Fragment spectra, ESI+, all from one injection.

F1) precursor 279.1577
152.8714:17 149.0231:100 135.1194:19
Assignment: Ion C16H23O4+, likely [M+H]+ of C16H22O4; structure open. Class: Benzene and substituted derivatives. Retention 2.2 min.
Assigned peaks: 149.0231: C8H5O3+ (C8H18O lost)
Ranked candidates for C16H22O4 [M+H]+: Dibutyl phthalate, CCCCOC(=O)c1ccccc1C(=O)OCCCC 27% | Diisobutyl phthalate, CC(C)COC(=O)c1ccccc1C(=O)OCC(C)C 5% | Octyl hydrogen phthalate, CCCCCCCCOC(=O)c1ccccc1C(=O)O 4% | not listed 64%

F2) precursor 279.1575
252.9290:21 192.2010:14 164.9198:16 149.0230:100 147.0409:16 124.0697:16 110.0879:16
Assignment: Ion C16H23O4+, likely [M+H]+ of C16H22O4; structure open. Class: Benzene and substituted derivatives. Retention 1.2 min.
Assigned peaks: 149.0230: C8H5O3+ (C8H18O lost)
Ranked candidates for C16H22O4 [M+H]+: Dibutyl phthalate, CCCCOC(=O)c1ccccc1C(=O)OCCCC 15% | Octyl hydrogen phthalate, CCCCCCCCOC(=O)c1ccccc1C(=O)O 4% | Diisobutyl phthalate, CC(C)COC(=O)c1ccccc1C(=O)OCC(C)C 4% | not listed 77%

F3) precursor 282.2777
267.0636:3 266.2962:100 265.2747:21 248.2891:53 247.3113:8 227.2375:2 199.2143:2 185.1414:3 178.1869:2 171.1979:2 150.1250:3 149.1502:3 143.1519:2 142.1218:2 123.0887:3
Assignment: Best ion formula, uncertain: C18H36NO+. Much of the strong signal is not assigned to this ion. Retention 2.1 min.

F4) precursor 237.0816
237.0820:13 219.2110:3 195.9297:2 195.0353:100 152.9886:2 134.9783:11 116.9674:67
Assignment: Reads as calcium adduct ion (CaC8H21O3S+). Retention 0.6 min.

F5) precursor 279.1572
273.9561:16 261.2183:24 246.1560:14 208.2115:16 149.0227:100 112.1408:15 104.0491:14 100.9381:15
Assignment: Ion C16H23O4+, likely [M+H]+ of C16H22O4; structure open. Retention 0.2 min.

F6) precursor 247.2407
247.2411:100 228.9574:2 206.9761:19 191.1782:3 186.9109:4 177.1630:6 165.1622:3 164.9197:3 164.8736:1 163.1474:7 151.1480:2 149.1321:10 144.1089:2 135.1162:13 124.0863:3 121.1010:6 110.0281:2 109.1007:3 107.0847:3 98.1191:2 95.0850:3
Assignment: Best ion formula, uncertain: C18H31+. Another ion of the same compound would help confirm this. Retention 0.4 min.
Assigned peaks: 247.2411: precursor | 191.1782: C14H23+ (C4H8 lost) | 177.1630: C13H21+ (C5H10 lost) | 163.1474: C12H19+ (C6H12 lost) | 151.1480: C11H19+ (C7H12 lost) | 149.1321: C11H17+ (C7H14 lost) | 135.1162: C10H15+ (C8H16 lost) | 121.1010: C9H13+ (C9H18 lost) | 109.1007: C8H13+ (C10H18 lost) | 107.0847: C8H11+ (C10H20 lost) | 95.0850: C7H11+ (C11H20 lost)

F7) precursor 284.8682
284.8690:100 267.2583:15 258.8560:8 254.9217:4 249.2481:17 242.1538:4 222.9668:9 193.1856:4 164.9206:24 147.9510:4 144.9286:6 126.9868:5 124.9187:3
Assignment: Likely inorganic or metal-containing ion. A better scan would help confirm this. Retention 2.2 min.

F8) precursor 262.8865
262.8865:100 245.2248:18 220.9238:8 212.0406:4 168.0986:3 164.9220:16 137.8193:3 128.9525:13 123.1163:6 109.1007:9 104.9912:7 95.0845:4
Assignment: Likely inorganic or metal-containing ion. Retention 0.5 min.

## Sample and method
Species: Homo sapiens
Acquired on: LTQ Orbitrap Velos
Preparation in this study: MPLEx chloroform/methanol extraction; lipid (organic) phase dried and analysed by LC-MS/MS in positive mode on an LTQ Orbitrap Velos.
Method: lipidomics, positive mode
Treatment: mock infection
Time: 7 hours
Material: Calu-3 2B4 cells
Dataset: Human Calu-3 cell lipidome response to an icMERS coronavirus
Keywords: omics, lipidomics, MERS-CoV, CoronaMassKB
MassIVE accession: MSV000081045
